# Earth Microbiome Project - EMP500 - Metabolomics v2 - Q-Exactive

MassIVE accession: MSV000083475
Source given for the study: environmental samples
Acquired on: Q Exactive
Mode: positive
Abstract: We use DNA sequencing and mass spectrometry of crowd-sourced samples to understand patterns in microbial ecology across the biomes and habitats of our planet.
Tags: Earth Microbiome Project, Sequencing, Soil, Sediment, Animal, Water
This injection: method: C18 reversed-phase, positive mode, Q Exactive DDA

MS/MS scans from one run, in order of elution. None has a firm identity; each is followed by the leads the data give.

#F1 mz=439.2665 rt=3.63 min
[125.0962,17] / [147.0439,142] (C9H7O2+) / [204.1021,80] / [205.1058,21] / [275.1752,21] / [293.1840,72] / [377.2662,543] (C21H38NaO4+ (loss of CH2O3)) / [421.2611,23] / [439.2683,999] (C22H40NaO7+ (precursor))
Annotation: Best ion formula, uncertain: C22H40NaO7+.

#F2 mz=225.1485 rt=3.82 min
[81.0701,431] (C6H9+) / [95.0856,422] (C7H11+) / [107.0856,243] (C8H11+) / [133.1012,428] / [147.0441,262] / [147.1168,239] (C11H15+ (loss of C2H6O3)) / [161.1325,295] (C12H17+ (loss of CH2O2 + H2O)) / [179.0706,322] / [207.0653,999] / [225.1452,286]
Annotation: Composition C13H21O3+; not identified further.

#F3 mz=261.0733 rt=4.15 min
[81.0699,59] (C6H9+) / [93.0698,65] (C7H9+) / [95.0856,83] (C7H11+) / [105.0699,63] (C8H9+) / [119.0855,64] (C9H11+) / [121.1014,74] / [145.1011,68] / [147.1169,100] / [201.1640,68] / [261.0734,999] (C12H14NaO5+ (precursor))
Annotation: Best ion formula, uncertain: C12H14NaO5+.

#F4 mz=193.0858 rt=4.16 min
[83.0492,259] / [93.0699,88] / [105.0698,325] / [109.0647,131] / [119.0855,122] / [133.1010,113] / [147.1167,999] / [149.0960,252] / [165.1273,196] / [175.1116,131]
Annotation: Composition C11H13O3+; not identified further. May be an in-source fragment.

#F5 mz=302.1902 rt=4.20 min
[173.0209,126] / [174.0243,122] / [198.0475,39] / [210.1276,999] (C15H16N+ (loss of C7H8)) / [211.1356,377] (C15H17N+•) / [287.0508,110] / [302.1898,438] (C22H24N+ (precursor))
Annotation: Likely formula C22H23N ([M+H]+, ion C22H24N+).
Candidates, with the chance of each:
  0.05 N,N-dibenzyl-3,4-dimethylaniline, Cc1ccc(N(Cc2ccccc2)Cc2ccccc2)cc1C as [M+H]+
  0.04 N,N-dibenzyl-3,5-dimethylaniline, Cc1cc(C)cc(N(Cc2ccccc2)Cc2ccccc2)c1 as [M+H]+
  0.03 benzyl-(2-benzylphenyl)-dimethylazanium, C[N+](C)(Cc1ccccc1)c1ccccc1Cc1ccccc1 as [M]+
  0.88 other

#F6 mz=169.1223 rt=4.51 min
[55.0547,32] / [67.0546,113] (C5H7+) / [79.0543,39] / [81.0700,565] (C6H9+ (loss of C4H8O2)) / [93.0699,51] (C7H9+ (loss of C3H8O2)) / [95.0855,999] (C7H11+ (loss of C3H6O2)) / [99.0803,32] / [109.1011,31] / [111.0804,91] (C7H11O+ (loss of C3H6O)) / [123.0803,207] (C8H11O+ (loss of C2H6O))
Annotation: Composition C10H17O2+; not identified further. A better scan would help confirm this.

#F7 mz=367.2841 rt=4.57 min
[81.0701,174] (C6H9+) / [85.0649,368] (C5H9O+) / [95.0856,156] (C7H11+) / [125.0961,215] (C8H13O+) / [139.1117,189] (C9H15O+) / [151.1117,265] (C10H15O+) / [169.1222,175] (C10H17O2+) / [233.0443,177] / [251.0552,296] / [311.0913,999]
Annotation: Best ion formula, uncertain: C22H39O4+.

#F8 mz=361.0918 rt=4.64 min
[81.0700,307] (C6H9+) / [95.0855,266] (C7H11+) / [107.0855,338] (C8H11+) / [109.1012,380] / [133.1011,348] / [147.1167,392] / [151.1117,665] / [179.1065,321] / [343.2266,295] / [361.0916,999] (C18H17O8+ (precursor))
Annotation: Best ion formula, uncertain: C18H17O8+.

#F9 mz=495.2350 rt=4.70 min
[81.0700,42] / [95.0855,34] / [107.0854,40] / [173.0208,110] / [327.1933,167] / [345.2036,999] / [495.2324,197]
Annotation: Tentative formulas, best first: C27H36NaO7+ (score 0.46, explains 100%). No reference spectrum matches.

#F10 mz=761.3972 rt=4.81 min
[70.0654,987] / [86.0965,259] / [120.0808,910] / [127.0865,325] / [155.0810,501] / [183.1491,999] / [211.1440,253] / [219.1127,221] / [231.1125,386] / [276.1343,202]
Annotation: Low-mass fragments fit 155.0810 C7H11N2O2+, 127.0865 C6H11N2O+, 120.0808 C8H10N+, 86.0965 C5H12N+, 70.0654 C4H8N+. No confident formula. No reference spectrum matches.

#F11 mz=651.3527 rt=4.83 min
[69.0702,151] (C5H9+) / [93.0700,379] (C7H9+) / [95.0855,189] (C7H11+) / [107.0855,438] (C8H11+) / [135.1168,324] / [137.0233,999] (C7H5O3+) / [231.0651,555] (C13H11O4+) / [249.0760,374] (C13H13O5+) / [341.1021,549] (C19H17O6+) / [463.2121,143] (C28H31O6+)
Annotation: Likely formula C38H50O9 ([M+H]+, ion C38H51O9+).

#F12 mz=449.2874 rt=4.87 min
[93.0699,71] (C7H9+) / [95.0855,56] (C7H11+) / [105.0336,57] (C7H5O+) / [107.0855,59] (C8H11+) / [121.1012,52] / [133.1011,55] / [135.1166,70] / [309.1121,120] / [389.2659,344] (C22H38NaO4+ (loss of C2H4O2)) / [449.2877,999] (C24H42NaO6+ (precursor))
Annotation: Best ion formula, uncertain: C24H42NaO6+.

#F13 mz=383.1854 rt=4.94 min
[81.0700,104] (C6H9+) / [95.0855,138] (C7H11+) / [105.0334,104] (C7H5O+) / [107.0854,94] (C8H11+) / [121.1012,98] / [195.0286,183] (C9H7O5+) / [255.0650,351] (C15H11O4+) / [309.1113,100] (C19H17O4+ (loss of C4H10O)) / [321.2400,984] / [327.1224,999] (C19H19O5+ (loss of C4H8))
Annotation: Likely formula C23H26O5 ([M+H]+, ion C23H27O5+). Likely class: Benzene and substituted derivatives.

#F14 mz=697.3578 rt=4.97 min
[105.0335,537] (C7H5O+) / [217.0860,492] (C13H13O3+) / [231.0650,236] (C13H11O4+) / [255.0651,435] (C15H11O4+) / [273.1483,287] (C17H21O3+) / [309.1120,999] (C19H17O4+) / [311.1276,262] (C19H19O4+) / [339.1953,233] (C22H27O3+) / [377.1746,285] (C24H25O4+) / [431.2215,500] (C28H31O4+)
Annotation: Best ion formula, uncertain: C39H53O11+.

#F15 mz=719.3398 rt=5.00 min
[81.0698,104] (C6H9+) / [95.0855,145] (C7H11+) / [123.0804,85] (C8H11O+) / [185.0423,107] (C6H10NaO5+) / [277.0479,241] (C15H10NaO4+) / [331.0921,209] / [333.1095,999] (C19H18NaO4+) / [471.2136,188] (C28H32NaO5+) / [511.1569,166] (C25H28NaO10+) / [579.2246,77]
Annotation: Best ion formula, uncertain: C39H52NaO11+. Another ion of the same compound would help confirm this.

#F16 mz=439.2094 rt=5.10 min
[81.0700,189] (C6H9+) / [95.0855,361] (C7H11+) / [107.0855,243] (C8H11+) / [109.1011,215] (C8H13+) / [121.1011,233] / [133.1011,182] / [153.0545,746] (C8H9O3+) / [165.0524,215] (C7H10NaO3+) / [193.0858,168] (C11H13O3+) / [289.1772,999] (C16H26NaO3+)
Annotation: Best ion formula, uncertain: C24H32NaO6+.
Candidates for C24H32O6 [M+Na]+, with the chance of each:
  0.10 Hellebrigenin, CC12CCC3C(CCC4(O)CC(O)CCC34C=O)C1(O)CCC2c1ccc(=O)oc1
  0.90 other

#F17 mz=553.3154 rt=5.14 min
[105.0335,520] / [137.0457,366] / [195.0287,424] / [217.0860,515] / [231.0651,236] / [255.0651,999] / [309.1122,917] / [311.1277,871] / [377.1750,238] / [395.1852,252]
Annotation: Tentative formulas, best first: C33H45O7+ (score 0.74, explains 89%). Assuming C33H45O7+: fragments: 395.1852 C24H27O5+, 377.1750 C24H25O4+, 311.1277 C19H19O4+, 309.1122 C19H17O4+, 255.0651 C15H11O4+, 231.0651 C13H11O4+, 217.0860 C13H13O3+, 195.0287 C9H7O5+, 105.0335 C7H5O+. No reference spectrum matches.

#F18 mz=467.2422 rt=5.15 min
[105.0335,483] (C7H5O+) / [195.0288,212] (C9H7O5+) / [231.0654,142] (C13H11O4+) / [249.0755,118] (C13H13O5+) / [255.0651,374] (C15H11O4+) / [289.1433,150] (C17H21O4+) / [309.1121,332] (C19H17O4+) / [327.1226,999] (C19H19O5+) / [363.1590,330] (C23H23O4+) / [381.1693,256] (C23H25O5+ (loss of C5H10O))
Annotation: Likely formula C28H34O6 ([M+H]+, ion C28H35O6+). Likely class: Benzene and substituted derivatives.

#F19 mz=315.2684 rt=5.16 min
[81.0700,561] (C6H9+) / [95.0855,682] (C7H11+) / [107.0854,497] (C8H11+) / [109.1011,476] (C8H13+) / [119.0855,432] (C9H11+) / [133.1010,442] / [145.1010,509] (C11H13+) / [269.1898,502] / [297.1848,801] / [315.2678,999] (C22H35O+ (precursor))
Annotation: Composition C22H35O+; not identified further.

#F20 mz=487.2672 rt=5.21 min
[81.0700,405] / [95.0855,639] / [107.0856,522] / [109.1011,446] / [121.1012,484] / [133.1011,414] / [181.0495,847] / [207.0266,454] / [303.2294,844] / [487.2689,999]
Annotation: Low-mass fragments fit 109.1011 C8H13+, 107.0856 C8H11+, 95.0855 C7H11+, 81.0700 C6H9+. Tentative formulas, best first: C26H40NaO7+ (score 0.37, explains 100%). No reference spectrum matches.

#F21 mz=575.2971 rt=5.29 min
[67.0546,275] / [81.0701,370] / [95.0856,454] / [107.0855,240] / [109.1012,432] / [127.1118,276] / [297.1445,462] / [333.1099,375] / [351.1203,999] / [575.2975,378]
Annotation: Low-mass fragments fit 127.1118 C8H15O+, 109.1012 C8H13+, 107.0855 C8H11+, 95.0856 C7H11+, 81.0701 C6H9+, 67.0546 C5H7+. No confident formula. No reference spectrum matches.

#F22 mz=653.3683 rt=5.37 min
[69.0702,169] (C5H9+) / [93.0699,369] (C7H9+) / [95.0855,191] (C7H11+) / [107.0855,379] (C8H11+) / [135.1167,273] / [137.0233,999] (C7H5O3+) / [195.0287,291] (C9H7O5+) / [233.0808,193] (C13H13O4+) / [287.0548,199] (C15H11O6+) / [343.1176,203] (C19H19O6+)
Annotation: Likely formula C38H52O9 ([M+H]+, ion C38H53O9+). Likely class: Prenol lipids.

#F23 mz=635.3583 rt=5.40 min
[69.0702,147] (C5H9+) / [93.0699,265] (C7H9+) / [95.0856,147] (C7H11+) / [107.0855,328] (C8H11+) / [109.1012,106] (C8H13+) / [123.1168,118] (C9H15+) / [135.1167,266] / [137.0233,999] (C7H5O3+) / [195.0288,157] (C9H7O5+) / [343.1179,129] (C19H19O6+)
Annotation: Likely formula C38H50O8 ([M+H]+, ion C38H51O8+).

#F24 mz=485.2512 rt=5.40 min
[81.0701,215] (C6H9+) / [95.0855,215] (C7H11+) / [107.0856,187] (C8H11+) / [109.1013,173] (C8H13+) / [121.1011,195] / [207.0265,235] (C8H8NaO5+) / [301.2139,999] (C18H30NaO2+) / [327.1219,133] / [467.2680,160] / [485.2487,371] (C26H38NaO7+ (precursor))
Annotation: Best ion formula, uncertain: C26H38NaO7+.

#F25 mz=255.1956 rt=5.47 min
[69.0702,999] (C5H9+) / [71.0494,662] (C4H7O+) / [81.0700,647] (C6H9+) / [83.0857,599] (C6H11+) / [95.0855,747] (C7H11+) / [97.1012,797] (C7H13+) / [113.0597,642] (C6H9O2+) / [135.1167,533] / [191.1792,569] (C14H23+ (loss of CH2O2 + H2O)) / [195.0287,920]
Annotation: [M+H-H2O]+ of C15H28O4; a weak lead is 14-methoxy-14-oxotetradecanoic acid, COC(=O)CCCCCCCCCCCCC(=O)O or something close to it.
Candidates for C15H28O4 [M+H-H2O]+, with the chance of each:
  0.37 14-methoxy-14-oxotetradecanoic acid, COC(=O)CCCCCCCCCCCCC(=O)O
  0.63 other

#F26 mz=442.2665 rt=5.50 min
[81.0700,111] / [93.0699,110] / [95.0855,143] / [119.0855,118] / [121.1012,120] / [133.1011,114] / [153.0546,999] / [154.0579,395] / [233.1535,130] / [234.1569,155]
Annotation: Composition C27H37O5+; not identified further. What was isolated is the M+1 isotope of that ion.

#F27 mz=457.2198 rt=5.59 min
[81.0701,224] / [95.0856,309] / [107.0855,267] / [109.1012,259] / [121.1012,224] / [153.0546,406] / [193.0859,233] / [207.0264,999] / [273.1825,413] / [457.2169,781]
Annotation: Low-mass fragments fit 153.0546 C8H9O3+, 109.1012 C8H13+, 107.0855 C8H11+, 95.0856 C7H11+, 81.0701 C6H9+. Tentative formulas, best first: C24H34NaO7+ (score 0.26, explains 95%). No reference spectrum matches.

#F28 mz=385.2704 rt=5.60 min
[72.0811,788] (C4H10N+) / [81.0700,84] (C6H9+) / [86.0965,691] (C5H12N+) / [95.0856,109] (C7H11+) / [107.0855,91] (C8H11+) / [109.1012,85] (C8H13+) / [172.1332,999] (C9H18NO2+) / [186.1488,901] (C10H20NO2+) / [200.1282,232] (C10H18NO3+) / [214.1438,121] (C11H20NO3+)
Annotation: Best ion formula, uncertain: C20H37N2O5+.

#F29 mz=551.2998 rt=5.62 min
[79.0544,126] (C6H7+) / [93.0699,773] (C7H9+) / [95.0856,197] (C7H11+) / [105.0335,999] (C7H5O+) / [107.0855,822] (C8H11+) / [135.1167,382] / [137.0458,393] / [327.1227,265] (C19H19O5+) / [343.1176,500] (C19H19O6+) / [551.2980,131] (C33H43O7+ (precursor))
Annotation: Likely formula C33H42O7 ([M+H]+, ion C33H43O7+).

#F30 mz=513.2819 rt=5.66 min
[81.0701,54] (C6H9+) / [95.0855,58] (C7H11+) / [105.0336,49] (C7H5O+) / [107.0856,36] / [223.0578,999] (C9H12NaO5+) / [235.1443,50] / [313.2137,220] (C19H30NaO2+) / [451.2837,82] / [495.2755,69] / [513.2821,714] (C28H42NaO7+ (precursor))
Annotation: Best ion formula, uncertain: C28H42NaO7+.
